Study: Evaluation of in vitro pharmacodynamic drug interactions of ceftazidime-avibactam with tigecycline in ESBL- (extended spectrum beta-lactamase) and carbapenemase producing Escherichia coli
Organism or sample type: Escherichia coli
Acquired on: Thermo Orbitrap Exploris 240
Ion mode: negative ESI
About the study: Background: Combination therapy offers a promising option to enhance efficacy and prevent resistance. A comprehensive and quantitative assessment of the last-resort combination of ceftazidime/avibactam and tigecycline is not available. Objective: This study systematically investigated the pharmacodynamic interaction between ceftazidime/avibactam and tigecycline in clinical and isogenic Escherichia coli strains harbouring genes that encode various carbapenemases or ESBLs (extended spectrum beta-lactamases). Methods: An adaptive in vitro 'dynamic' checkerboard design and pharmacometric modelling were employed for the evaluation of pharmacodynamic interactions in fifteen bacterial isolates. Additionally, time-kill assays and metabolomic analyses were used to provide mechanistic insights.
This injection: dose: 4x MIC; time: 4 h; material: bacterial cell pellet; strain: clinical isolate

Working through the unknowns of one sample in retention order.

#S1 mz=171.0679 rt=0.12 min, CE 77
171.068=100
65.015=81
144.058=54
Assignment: C9H7N4-; most likely C9H8N4 as [M-H]-. No structure assigned.
Peaks: 65.015 C3HN2- | 144.058 C8H6N3- (HCN lost) | 171.068 precursor

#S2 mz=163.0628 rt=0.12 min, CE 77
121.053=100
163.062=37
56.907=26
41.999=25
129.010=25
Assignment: C7H7N4O-; most likely C7H8N4O as [M-H]-. No structure assigned.
Peaks: 41.999 CNO- | 121.053 C5H5N4- (C2H2O lost) | 163.062 precursor

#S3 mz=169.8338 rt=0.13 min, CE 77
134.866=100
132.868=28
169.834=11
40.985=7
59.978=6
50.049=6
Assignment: Likely inorganic or metal-containing ion. This scan alone may not settle the call.
